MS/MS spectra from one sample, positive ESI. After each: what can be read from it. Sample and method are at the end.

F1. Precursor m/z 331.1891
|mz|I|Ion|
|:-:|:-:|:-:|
|81.0704|8.1|C6H9+|
|95.0859|7.9|C7H11+|
|109.1014|5.2|C8H13+|
|137.0597|9.6|C8H9O2+ loss of C12H18O2|
|145.0646|6.9|C10H9O+ loss of C10H18O3|
|167.0702|10.1|C9H11O3+ loss of C11H16O|
|171.0801|6.5|C12H11O+ loss of C8H16O3|
|203.1064|100.0|C13H15O2+ loss of C7H12O2|
|204.1098|17.7||
|215.1069|7.9|C14H15O2+ loss of C6H12O2|
|227.1426|7.2|C16H19O+ loss of C4H8O3|
|285.1847|6.6|C19H25O2+ loss of CH2O2|
|313.1804|6.1|C20H25O3+ loss of H2O|
|331.1913|90.0|C20H27O4+ precursor|
Interpretation: [M+H]+ of C20H26O4; best candidate, uncertain: 15-Hydroxy-7-oxodehydroabietic acid, CC(C)(O)c1ccc2c(c1)C(=O)CC1C(C)(C(=O)O)CCCC21C. Confidence 0.58. RT = 242 s.
Ranked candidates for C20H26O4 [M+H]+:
  0.58 15-Hydroxy-7-oxodehydroabietic acid, CC(C)(O)c1ccc2c(c1)C(=O)CC1C(C)(C(=O)O)CCCC21C
  0.42 none of these

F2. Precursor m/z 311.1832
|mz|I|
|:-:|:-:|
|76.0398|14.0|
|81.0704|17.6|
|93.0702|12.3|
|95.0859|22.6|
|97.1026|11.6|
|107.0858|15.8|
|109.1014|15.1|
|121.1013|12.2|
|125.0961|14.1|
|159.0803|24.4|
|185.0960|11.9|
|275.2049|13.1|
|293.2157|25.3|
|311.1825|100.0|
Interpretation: Low-mass fragments fit 121.1013 C9H13+, 109.1014 C8H13+, 107.0858 C8H11+, 95.0859 C7H11+, 93.0702 C7H9+, 81.0704 C6H9+, 76.0398 C2H6NO2+. RT = 244 s

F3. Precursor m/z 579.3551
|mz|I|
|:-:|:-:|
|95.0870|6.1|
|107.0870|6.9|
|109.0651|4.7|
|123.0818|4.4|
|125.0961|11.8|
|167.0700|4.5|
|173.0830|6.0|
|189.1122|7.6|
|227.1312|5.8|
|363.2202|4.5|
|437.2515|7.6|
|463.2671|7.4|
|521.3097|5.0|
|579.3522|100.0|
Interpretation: Tentative composition C32H51O9+. A better scan would help confirm this. RT = 244 s

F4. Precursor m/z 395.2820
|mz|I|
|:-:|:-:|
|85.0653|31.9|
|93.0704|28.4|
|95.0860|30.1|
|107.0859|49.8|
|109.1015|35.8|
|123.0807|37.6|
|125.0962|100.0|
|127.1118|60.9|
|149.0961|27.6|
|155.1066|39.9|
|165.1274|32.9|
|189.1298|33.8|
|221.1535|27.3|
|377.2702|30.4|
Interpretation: Formula candidates: C20H43O5S+ 0.54. The first would be C20H42O5S as [M+H]+. Under C20H43O5S+: assigned ions: 165.1274 C11H17O+, 155.1066 C9H15O2+, 149.0961 C10H13O+, 127.1118 C8H15O+, 109.1015 C8H13+, 107.0859 C8H11+, 95.0860 C7H11+, 93.0704 C7H9+, 85.0653 C5H9O+. RT = 246 s

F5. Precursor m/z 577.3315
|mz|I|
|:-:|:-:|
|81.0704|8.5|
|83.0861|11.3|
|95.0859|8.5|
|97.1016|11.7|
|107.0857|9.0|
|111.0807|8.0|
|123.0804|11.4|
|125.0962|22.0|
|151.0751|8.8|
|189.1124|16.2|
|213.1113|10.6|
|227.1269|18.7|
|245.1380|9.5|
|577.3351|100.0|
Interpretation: Low-mass fragments fit 111.0807 C7H11O+, 107.0857 C8H11+, 97.1016 C7H13+, 95.0859 C7H11+, 83.0861 C6H11+, 81.0704 C6H9+. RT = 247 s

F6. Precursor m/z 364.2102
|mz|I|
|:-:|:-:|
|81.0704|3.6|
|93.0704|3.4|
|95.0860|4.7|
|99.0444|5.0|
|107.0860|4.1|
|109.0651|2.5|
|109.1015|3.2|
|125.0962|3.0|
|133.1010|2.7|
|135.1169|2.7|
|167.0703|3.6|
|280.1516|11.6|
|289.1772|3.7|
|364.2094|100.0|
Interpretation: Low-mass fragments fit 135.1169 C10H15+, 133.1010 C10H13+, 109.1015 C8H13+, 109.0651 C7H9O+, 107.0860 C8H11+, 99.0444 C5H7O2+, 95.0860 C7H11+, 93.0704 C7H9+, 81.0704 C6H9+. RT = 247 s

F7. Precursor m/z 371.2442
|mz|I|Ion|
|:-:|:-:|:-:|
|79.0548|31.3|C6H7+|
|81.0704|39.0|C6H9+|
|83.0860|32.1|C6H11+|
|95.0860|36.7|C7H11+|
|97.1016|48.0|C7H13+|
|107.0858|34.3|C8H11+|
|109.1015|100.0|C8H13+|
|125.0962|57.1||
|173.1172|33.3|C9H17O3+ loss of C11H18O3|
|199.1327|24.6|C11H19O3+ loss of C9H16O3|
|216.1227|25.8||
|229.1429|28.9|C12H21O4+ loss of C8H14O2|
|343.0812|32.8||
|371.2426|60.8|C20H35O6+ precursor|
Interpretation: Tentative composition C20H35O6+. A better scan would help confirm this. Confidence 0.68. RT = 248 s

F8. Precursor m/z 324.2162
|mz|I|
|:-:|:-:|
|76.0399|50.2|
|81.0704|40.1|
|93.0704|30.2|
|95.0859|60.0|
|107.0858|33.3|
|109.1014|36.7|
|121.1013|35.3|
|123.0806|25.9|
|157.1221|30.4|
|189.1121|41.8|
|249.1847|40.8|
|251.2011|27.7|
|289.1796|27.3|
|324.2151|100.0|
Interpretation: Formula candidates: C18H30NO4+ 0.88. Under C18H30NO4+: main product ions: 289.1796 C18H25O3+, 251.2011 C16H27O2+, 249.1847 C16H25O2+, 189.1121 C9H17O4+, 157.1221 C9H17O2+, 121.1013 C9H13+, 109.1014 C8H13+, 107.0858 C8H11+, 95.0859 C7H11+, 93.0704 C7H9+, 81.0704 C6H9+, 76.0399 C2H6NO2+. Neutral losses: H2O + NH3 to 289.1796, C2H5NO2 to 249.1847. RT = 248 s

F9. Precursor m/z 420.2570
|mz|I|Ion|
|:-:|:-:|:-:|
|83.0860|18.9|C6H11+|
|95.0859|50.8|C7H11+|
|97.1016|26.2|C7H13+|
|109.1014|25.2|C8H13+|
|125.0962|51.8||
|175.0967|23.9|C8H15O4+|
|189.1120|54.6|C9H17O4+|
|213.1118|41.3|C11H17O4+|
|215.1277|29.3|C11H19O4+|
|227.1274|83.1|C12H19O4+ loss of C8H19NO4|
|245.1378|27.6|C12H21O5+ loss of C8H17NO3|
|385.2216|100.0|C20H33O7+ loss of H2O + NH3|
|386.2254|29.3||
|387.2374|19.7||
Interpretation: Tentative composition C20H38NO8+. RT = 248 s

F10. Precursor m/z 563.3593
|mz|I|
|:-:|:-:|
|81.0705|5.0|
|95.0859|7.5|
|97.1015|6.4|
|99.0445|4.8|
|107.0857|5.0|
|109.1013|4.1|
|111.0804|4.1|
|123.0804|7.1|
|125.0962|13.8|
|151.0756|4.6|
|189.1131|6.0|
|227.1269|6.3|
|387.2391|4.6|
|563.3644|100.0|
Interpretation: Low-mass fragments fit 109.1013 C8H13+, 107.0857 C8H11+, 99.0445 C5H7O2+, 97.1015 C7H13+, 95.0859 C7H11+, 81.0705 C6H9+. RT = 249 s

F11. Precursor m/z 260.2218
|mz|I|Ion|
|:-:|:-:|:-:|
|81.0704|6.2|C6H9+ loss of C8H21NO3|
|85.1018|3.0||
|88.0762|48.8|C4H10NO+ loss of C10H20O2|
|93.0703|3.0||
|95.0859|6.9|C7H11+ loss of C7H19NO3|
|106.0502|11.0|C3H8NO3+ loss of C11H22|
|106.0866|100.0|C4H12NO2+ (*N(CCO)CCO)|
|107.0899|3.4||
|109.1012|3.3||
|159.1172|3.2||
|199.1691|25.2|C12H23O2+ loss of C2H7NO|
|200.1726|3.6||
|242.2111|3.0||
|260.2220|16.9|C14H30NO3+ precursor|
Interpretation: [M+H]+ of C14H29NO3, probably N,N-bis(2-hydroxyethyl)decanamide, CCCCCCCCCC(=O)N(CCO)CCO. Confidence 0.76. RT = 250 s.
Ranked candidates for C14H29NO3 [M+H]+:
  0.76 N,N-bis(2-hydroxyethyl)decanamide, CCCCCCCCCC(=O)N(CCO)CCO
  0.24 none of these

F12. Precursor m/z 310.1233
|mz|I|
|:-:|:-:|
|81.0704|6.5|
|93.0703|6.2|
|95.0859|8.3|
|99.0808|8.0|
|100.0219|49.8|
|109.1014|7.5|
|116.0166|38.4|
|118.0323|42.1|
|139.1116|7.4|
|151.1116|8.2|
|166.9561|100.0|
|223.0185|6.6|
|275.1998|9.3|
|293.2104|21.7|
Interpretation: Low-mass fragments fit 109.1014 C8H13+, 99.0808 C6H11O+, 95.0859 C7H11+, 93.0703 C7H9+, 81.0704 C6H9+. RT = 251 s

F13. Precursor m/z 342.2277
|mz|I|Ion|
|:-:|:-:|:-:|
|76.0399|60.0|C2H6NO2+|
|81.0704|48.8|C6H9+|
|93.0702|38.1|C7H9+|
|95.0859|100.0|C7H11+|
|97.1016|37.1|C7H13+|
|107.0858|39.5|C8H11+|
|109.1014|53.7|C8H13+|
|121.1014|36.2|C9H13+|
|125.0962|58.0||
|182.1174|30.4|C10H16NO2+ loss of C8H16O3|
|189.1120|86.5|C9H17O4+ loss of C9H15NO|
|249.1846|45.0|C16H25O2+ loss of C2H7NO3|
|251.2005|47.5|C16H27O2+ loss of C2H5NO3|
|326.2329|48.9||
Interpretation: Tentatively the lipid FA 16:2;O2 amide of glycine (C18H31NO5, [M+H]+). Confidence 0.53. RT = 251 s

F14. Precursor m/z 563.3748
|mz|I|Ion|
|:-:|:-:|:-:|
|83.0861|2.3|C6H11+|
|95.0859|1.9|C7H11+|
|107.0857|1.7|C8H11+|
|125.0961|2.7||
|143.0703|2.7|C7H11O3+|
|175.0986|2.3||
|189.1143|1.7||
|199.0961|3.7|C10H15O4+|
|213.1117|7.7|C11H17O4+|
|227.1277|2.9|C12H19O4+|
|373.1844|3.0||
|387.1992|1.6||
|511.2515|1.7||
|563.3755|100.0|C27H56NaO10+ precursor|
Interpretation: [M+Na]+ of C27H56O10; best candidate, uncertain: PPG (9), CC(O)COC(C)COC(C)COC(C)COC(C)COC(C)COC(C)COC(C)COC(C)CO. Another ion of the same compound would help confirm this. Confidence 0.59. RT = 252 s

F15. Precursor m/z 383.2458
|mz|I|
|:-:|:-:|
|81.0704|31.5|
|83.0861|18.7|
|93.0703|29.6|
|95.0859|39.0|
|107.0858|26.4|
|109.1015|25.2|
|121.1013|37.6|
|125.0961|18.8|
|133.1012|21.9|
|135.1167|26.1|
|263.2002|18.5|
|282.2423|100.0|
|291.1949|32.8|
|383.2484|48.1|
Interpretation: Formula candidates: C20H36N2O3P+ 0.08. Low-mass fragments fit 135.1167 C10H15+, 133.1012 C10H13+, 121.1013 C9H13+, 109.1015 C8H13+, 107.0858 C8H11+, 95.0859 C7H11+, 93.0703 C7H9+, 83.0861 C6H11+, 81.0704 C6H9+. RT = 252 s

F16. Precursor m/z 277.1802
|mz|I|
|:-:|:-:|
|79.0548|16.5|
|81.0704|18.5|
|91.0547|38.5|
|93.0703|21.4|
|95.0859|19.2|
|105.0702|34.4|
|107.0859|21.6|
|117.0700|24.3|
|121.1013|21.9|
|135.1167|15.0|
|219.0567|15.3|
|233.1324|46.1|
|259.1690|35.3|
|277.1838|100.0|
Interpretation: Low-mass fragments fit 135.1167 C10H15+, 121.1013 C9H13+, 117.0700 C9H9+, 107.0859 C8H11+, 105.0702 C8H9+, 95.0859 C7H11+, 93.0703 C7H9+, 91.0547 C7H7+, 81.0704 C6H9+, 79.0548 C6H7+. RT = 252 s

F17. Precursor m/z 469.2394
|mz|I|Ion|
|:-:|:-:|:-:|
|81.0705|10.3|C6H9+|
|87.0445|9.1|C4H7O2+|
|95.0859|9.3|C7H11+|
|97.1016|19.3|C7H13+|
|107.0858|11.6|C8H11+|
|125.0962|26.7||
|133.0649|9.7|C9H9O+|
|133.1012|13.5|C10H13+|
|161.0959|9.2|C11H13O+|
|189.1145|19.3||
|225.1101|11.9|C10H18NaO4+|
|227.1272|13.3|C12H19O4+|
|281.1360|8.9|C13H22NaO5+ loss of C9H16O4|
|469.2402|100.0|C22H38NaO9+ precursor|
Interpretation: C22H38NaO9+; most likely C22H38O9 as [M+Na]+. No structure assigned. A better scan would help confirm this. Confidence 0.84. RT = 253 s

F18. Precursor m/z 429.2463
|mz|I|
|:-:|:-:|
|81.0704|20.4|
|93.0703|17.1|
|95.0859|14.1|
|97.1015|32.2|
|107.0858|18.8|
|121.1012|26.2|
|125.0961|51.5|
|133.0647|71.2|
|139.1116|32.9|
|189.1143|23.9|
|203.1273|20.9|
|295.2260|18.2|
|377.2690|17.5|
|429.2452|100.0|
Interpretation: Formula candidates: C22H37O8+ 0.61. Under C22H37O8+: peaks explained: 295.2260 C18H31O3+, 203.1273 C10H19O4+, 139.1116 C9H15O+, 133.0647 C9H9O+, 121.1012 C9H13+, 107.0858 C8H11+, 97.1015 C7H13+, 95.0859 C7H11+, 93.0703 C7H9+, 81.0704 C6H9+. RT = 253 s

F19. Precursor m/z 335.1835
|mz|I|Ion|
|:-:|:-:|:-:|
|81.0704|4.3|C6H9+|
|83.0860|3.7|C6H11+|
|93.0702|4.8|C7H9+|
|95.0859|5.3|C7H11+|
|107.0871|4.7||
|109.1016|3.8|C8H13+|
|111.0807|4.8|C7H11O+|
|121.1014|4.2|C9H13+|
|125.0962|6.1||
|129.0925|3.9||
|133.1012|3.6|C10H13+|
|143.0705|5.1|C7H11O3+ loss of C10H17NaO2|
|175.0983|3.6||
|335.1827|100.0|C17H28NaO5+ precursor|
Interpretation: C17H28NaO5+; most likely C17H28O5 as [M+Na]+. No structure assigned. Confidence 0.77. RT = 253 s

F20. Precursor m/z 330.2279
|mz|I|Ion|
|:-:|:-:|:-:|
|81.0704|23.7|C6H9+|
|93.0703|18.7|C7H9+|
|95.0859|32.0|C7H11+|
|107.0858|21.6|C8H11+|
|121.1014|29.3|C9H13+|
|213.1636|20.4|C16H21+ loss of CH11NO5|
|231.1742|17.1|C16H23O+ loss of CH9NO4|
|241.1582|18.3|C17H21O+ loss of H11NO4|
|249.1847|21.1|C16H25O2+ loss of CH7NO3|
|259.1689|77.1|C17H23O2+ loss of H9NO3|
|260.1723|19.7||
|277.1795|100.0|C17H25O3+ loss of 2 H2O + NH3|
|278.1830|24.5||
|295.1898|31.7|C17H27O4+ loss of H2O + NH3|
Interpretation: C17H32NO5+; most likely C17H28O5 as [M+NH4]+. No structure assigned. Confidence 0.88. RT = 253 s

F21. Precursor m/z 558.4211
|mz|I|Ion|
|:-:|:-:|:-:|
|95.0859|4.1|C7H11+|
|99.0807|5.2|C6H11O+|
|101.0965|4.4|C6H13O+|
|107.0858|5.3|C8H11+|
|115.0756|10.5|C6H11O2+|
|117.0912|100.0|C6H13O2+|
|118.0944|8.0||
|125.0961|7.8||
|143.1066|4.0||
|175.1328|40.4|C9H19O3+|
|176.1365|4.9||
|233.1745|14.5|C12H25O4+|
|291.2172|3.9||
|447.3465|9.5||
Interpretation: [M+NH4]+ of C27H56O10, probably PPG (9), CC(O)COC(C)COC(C)COC(C)COC(C)COC(C)COC(C)COC(C)COC(C)CO. Confidence 0.82. RT = 254 s.
Ranked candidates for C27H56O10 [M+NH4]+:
  0.82 PPG (9), CC(O)COC(C)COC(C)COC(C)COC(C)COC(C)COC(C)COC(C)COC(C)CO
  0.18 none of these

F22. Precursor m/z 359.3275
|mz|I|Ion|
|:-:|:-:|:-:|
|81.0704|2.6||
|95.0859|4.7|C7H11+|
|109.1014|3.2||
|120.1020|3.4||
|160.0967|20.0|C7H14NO3+ loss of C13H29N|
|183.1741|2.9||
|240.2319|100.0|C15H30NO+ loss of C5H13NO2|
|241.2352|18.9||
|256.2268|33.6|C15H30NO2+ loss of C5H13NO|
|257.2302|6.9||
|359.3270|9.5|C20H43N2O3+ precursor|
Interpretation: Likely CCCCCCCCCCCC(=O)NCCC[N+](C)(C)CC(O)CO or a close isomer (C20H43N2O3, [M]+). Confidence 0.72. RT = 254 s.
Ranked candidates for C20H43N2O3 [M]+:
  0.72 CCCCCCCCCCCC(=O)NCCC[N+](C)(C)CC(O)CO
  0.28 none of these

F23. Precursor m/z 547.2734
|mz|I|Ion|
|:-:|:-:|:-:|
|83.0861|35.2|C6H11+|
|97.1015|30.2|C7H13+|
|111.0806|27.3|C7H11O+|
|125.0962|52.7||
|143.0703|39.3|C7H11O3+|
|175.0965|41.5|C8H15O4+|
|189.1119|40.2|C9H17O4+|
|199.0962|46.6|C10H15O4+|
|213.1119|99.3|C11H17O4+|
|227.1275|100.0|C12H19O4+|
|373.1858|25.6|C18H29O8+ loss of C8H14O4|
|383.2063|32.4|C20H31O7+ loss of C6H12O5|
|387.2012|28.4|C19H31O8+ loss of C7H12O4|
|401.2166|25.4|C20H33O8+ loss of C6H10O4|
Interpretation: Tentative composition C26H43O12+. Another ion of the same compound would help confirm this. Confidence 0.71. RT = 254 s

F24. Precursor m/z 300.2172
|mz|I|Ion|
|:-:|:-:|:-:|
|76.0399|30.4||
|81.0704|24.5|C6H9+|
|83.0497|26.1|C5H7O+|
|95.0859|33.9|C7H11+|
|101.0600|95.5|C5H9O2+ loss of C11H21NO2|
|107.0858|24.0|C8H11+ loss of C8H19NO4|
|109.1014|29.2|C8H13+ loss of C8H17NO4|
|111.0443|100.0|C6H7O2+ loss of C10H23NO2|
|129.0546|64.7|C6H9O3+ loss of C10H21NO|
|135.1167|44.0|C10H15+ loss of C6H15NO4|
|147.0650|26.6|C6H11O4+ loss of C10H19N|
|153.1273|41.0|C10H17O+ loss of C6H13NO3|
|226.2165|38.3|C14H28NO+ loss of C2H2O3|
|243.1951|42.9|C14H27O3+ loss of C2H3NO|
Interpretation: Tentative composition C16H30NO4+. Confidence 0.63. RT = 255 s

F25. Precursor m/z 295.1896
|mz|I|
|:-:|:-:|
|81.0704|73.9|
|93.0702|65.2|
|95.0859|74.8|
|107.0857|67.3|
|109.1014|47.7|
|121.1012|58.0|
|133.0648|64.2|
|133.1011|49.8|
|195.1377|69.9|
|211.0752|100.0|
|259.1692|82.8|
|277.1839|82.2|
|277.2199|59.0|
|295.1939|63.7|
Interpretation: Neutral losses: 2 H2O to 259.1692. Low-mass fragments fit 133.1011 C10H13+, 121.1012 C9H13+, 109.1014 C8H13+, 107.0857 C8H11+, 95.0859 C7H11+, 93.0702 C7H9+, 81.0704 C6H9+. RT = 256 s

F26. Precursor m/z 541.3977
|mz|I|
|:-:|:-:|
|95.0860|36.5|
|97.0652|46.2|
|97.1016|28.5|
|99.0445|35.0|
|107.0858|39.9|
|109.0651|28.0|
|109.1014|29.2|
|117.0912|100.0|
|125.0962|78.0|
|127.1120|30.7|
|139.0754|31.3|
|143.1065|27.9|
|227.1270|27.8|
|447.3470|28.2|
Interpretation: Formula candidates: C33H53N2O4+ 0.19. Low-mass fragments fit 127.1120 C8H15O+, 117.0912 C6H13O2+, 109.1014 C8H13+, 109.0651 C7H9O+, 107.0858 C8H11+, 99.0445 C5H7O2+, 97.1016 C7H13+, 97.0652 C6H9O+, 95.0860 C7H11+. RT = 256 s

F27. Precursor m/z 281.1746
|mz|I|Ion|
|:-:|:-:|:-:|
|93.0703|5.7|C7H9+ loss of C9H16O4|
|95.0859|5.8|C7H11+ loss of C9H14O4|
|107.0494|14.7|C7H7O+ loss of C9H18O3|
|107.0858|5.2|C8H11+ loss of C8H14O4|
|111.0443|100.0|C6H7O2+ loss of C10H18O2|
|112.0476|7.5||
|117.0701|6.2|C9H9+ loss of C7H16O4|
|129.0547|5.1|C6H9O3+ loss of C10H16O|
|133.0648|16.0|C9H9O+ loss of C7H16O3|
|135.1168|10.3|C10H15+ loss of C6H10O4|
|147.0803|5.7|C10H11O+ loss of C6H14O3|
|153.1272|6.6|C10H17O+ loss of C6H8O3|
|211.0751|26.6||
|225.0908|7.2||
Interpretation: C16H25O4+; most likely C16H24O4 as [M+H]+. No structure assigned. Confidence 0.75. RT = 256 s.
Ranked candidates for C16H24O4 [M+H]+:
  0.14 CC1CCCC=CC2CC(O)CC2C(O)C=CC(=O)O1
  0.04 10-(4-hydroxyphenoxy)decanoic acid, O=C(O)CCCCCCCCCOc1ccc(O)cc1
  0.82 none of these

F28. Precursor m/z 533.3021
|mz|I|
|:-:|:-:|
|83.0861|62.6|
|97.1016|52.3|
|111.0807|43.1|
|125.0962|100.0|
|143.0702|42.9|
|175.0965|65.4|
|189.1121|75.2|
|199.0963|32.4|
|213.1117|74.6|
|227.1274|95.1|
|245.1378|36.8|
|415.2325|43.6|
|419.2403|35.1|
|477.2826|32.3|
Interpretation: Low-mass fragments fit 111.0807 C7H11O+, 97.1016 C7H13+, 83.0861 C6H11+. RT = 256 s

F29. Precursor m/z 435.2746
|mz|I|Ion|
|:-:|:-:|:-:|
|97.1016|5.7|C7H13+|
|109.1014|9.9|C8H13+|
|125.0962|10.0||
|173.1175|3.7|C9H17O3+|
|189.1119|8.8|C9H17O4+|
|227.1275|18.1|C12H19O4+|
|228.1309|5.3||
|229.1435|11.9|C12H21O4+|
|245.1378|11.9|C12H21O5+ loss of C13H18O|
|246.1417|3.9||
|319.1876|3.0||
|399.2375|10.1||
|400.2415|6.5||
|435.2729|100.0|C25H39O6+ precursor|
Interpretation: Tentative composition C25H39O6+. This spectrum alone may not be enough to confirm it. Confidence 0.61. RT = 257 s

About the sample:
Listed for the study as a whole: Homo sapiens, environmental samples
Acquired on: Orbitrap (Q-Exactive)
Preparation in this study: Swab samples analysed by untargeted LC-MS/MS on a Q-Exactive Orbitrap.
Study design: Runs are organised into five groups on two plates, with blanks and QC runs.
Material: swab
MassIVE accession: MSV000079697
